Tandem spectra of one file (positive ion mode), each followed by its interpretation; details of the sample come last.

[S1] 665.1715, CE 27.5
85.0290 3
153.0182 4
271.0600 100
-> Tentatively Apigenin 7-(6''-malonylneohesperidoside), CC1OC(OC2C(Oc3cc(O)c4c(=O)cc(-c5ccc(O)cc5)oc4c3)OC(COC(=O)CC(=O)O)C(O)C2O)C(O)C(O)C1O or a related isomer (C30H32O17, [M+H]+).
Chance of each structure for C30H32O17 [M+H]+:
0.29 Apigenin 7-(6''-malonylneohesperidoside), CC1OC(OC2C(Oc3cc(O)c4c(=O)cc(-c5ccc(O)cc5)oc4c3)OC(COC(=O)CC(=O)O)C(O)C2O)C(O)C(O)C1O
0.71 other
Peak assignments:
153.0182 = C7H5O4+
271.0600 = C15H11O5+

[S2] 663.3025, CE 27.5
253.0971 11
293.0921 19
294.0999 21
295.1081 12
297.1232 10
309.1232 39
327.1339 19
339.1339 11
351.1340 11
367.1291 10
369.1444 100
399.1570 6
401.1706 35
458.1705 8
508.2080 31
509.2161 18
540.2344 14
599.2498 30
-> Tentative formulas, best first: C35H43N4O9+ (100% of fragment height). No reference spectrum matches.

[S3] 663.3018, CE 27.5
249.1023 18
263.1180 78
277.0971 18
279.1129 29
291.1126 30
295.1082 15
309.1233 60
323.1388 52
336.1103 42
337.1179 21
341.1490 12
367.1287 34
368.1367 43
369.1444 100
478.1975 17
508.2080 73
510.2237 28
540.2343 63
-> Tentative formulas, best first: C35H43N4O9+ (100% of fragment height). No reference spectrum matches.

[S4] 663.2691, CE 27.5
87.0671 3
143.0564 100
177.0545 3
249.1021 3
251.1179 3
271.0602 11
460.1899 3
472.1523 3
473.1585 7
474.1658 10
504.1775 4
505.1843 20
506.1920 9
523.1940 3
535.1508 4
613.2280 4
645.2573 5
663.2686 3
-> Tentative formulas, best first: C31H43N4O10S+ (86% of fragment height). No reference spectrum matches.

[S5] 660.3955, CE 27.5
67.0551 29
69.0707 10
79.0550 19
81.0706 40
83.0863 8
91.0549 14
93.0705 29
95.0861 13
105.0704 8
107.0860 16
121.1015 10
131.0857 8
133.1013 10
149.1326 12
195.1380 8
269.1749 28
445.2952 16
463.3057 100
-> Likely formula C33H54O12 ([M+NH4]+, ion C33H58NO12+).
Peak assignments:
67.0551 = C5H7+
69.0707 = C5H9+
79.0550 = C6H7+
81.0706 = C6H9+
83.0863 = C6H11+
91.0549 = C7H7+
93.0705 = C7H9+
95.0861 = C7H11+
105.0704 = C8H9+
107.0860 = C8H11+
121.1015 = C9H13+
131.0857 = C10H11+
133.1013 = C10H13+
149.1326 = C11H17+
195.1380 = C12H19O2+
269.1749 = C15H25O4+
463.3057 = C27H43O6+

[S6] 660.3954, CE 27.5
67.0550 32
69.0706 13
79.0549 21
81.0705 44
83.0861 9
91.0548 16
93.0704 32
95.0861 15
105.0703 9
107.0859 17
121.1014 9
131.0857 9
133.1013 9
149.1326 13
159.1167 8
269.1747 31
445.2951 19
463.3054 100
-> Likely formula C33H54O12 ([M+NH4]+, ion C33H58NO12+).
Peak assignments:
67.0550 = C5H7+
69.0706 = C5H9+
79.0549 = C6H7+
81.0705 = C6H9+
83.0861 = C6H11+
91.0548 = C7H7+
93.0704 = C7H9+
95.0861 = C7H11+
105.0703 = C8H9+
107.0859 = C8H11+
121.1014 = C9H13+
131.0857 = C10H11+
133.1013 = C10H13+
149.1326 = C11H17+
159.1167 = C12H15+
269.1747 = C15H25O4+
463.3054 = C27H43O6+

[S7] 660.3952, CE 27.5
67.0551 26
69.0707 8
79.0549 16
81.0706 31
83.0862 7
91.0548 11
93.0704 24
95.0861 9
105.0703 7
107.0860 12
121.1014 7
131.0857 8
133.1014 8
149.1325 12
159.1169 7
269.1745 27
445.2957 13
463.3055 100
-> Likely formula C33H54O12 ([M+NH4]+, ion C33H58NO12+).
Peak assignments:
67.0551 = C5H7+
69.0707 = C5H9+
79.0549 = C6H7+
81.0706 = C6H9+
83.0862 = C6H11+
91.0548 = C7H7+
93.0704 = C7H9+
95.0861 = C7H11+
105.0703 = C8H9+
107.0860 = C8H11+
121.1014 = C9H13+
131.0857 = C10H11+
133.1014 = C10H13+
149.1325 = C11H17+
159.1169 = C12H15+
269.1745 = C15H25O4+
463.3055 = C27H43O6+

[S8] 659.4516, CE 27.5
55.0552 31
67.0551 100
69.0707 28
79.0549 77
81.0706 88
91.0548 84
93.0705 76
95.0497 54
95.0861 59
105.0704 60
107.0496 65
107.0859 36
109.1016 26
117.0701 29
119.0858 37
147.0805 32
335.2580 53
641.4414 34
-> Likely formula C39H62O8 ([M+H]+, ion C39H63O8+).
Peak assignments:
55.0552 = C4H7+
67.0551 = C5H7+
69.0707 = C5H9+
79.0549 = C6H7+
81.0706 = C6H9+
91.0548 = C7H7+
93.0705 = C7H9+
95.0497 = C6H7O+
95.0861 = C7H11+
105.0704 = C8H9+
107.0496 = C7H7O+
107.0859 = C8H11+
109.1016 = C8H13+
117.0701 = C9H9+
119.0858 = C9H11+
147.0805 = C10H11O+
335.2580 = C21H35O3+
641.4414 = C39H61O7+

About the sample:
Study organism: Wisteria sinensis
Mass spectrometer: Q Exactive
Study: Reference metabolome of Wisteria sinensis, several tissues, redundant spectra removed
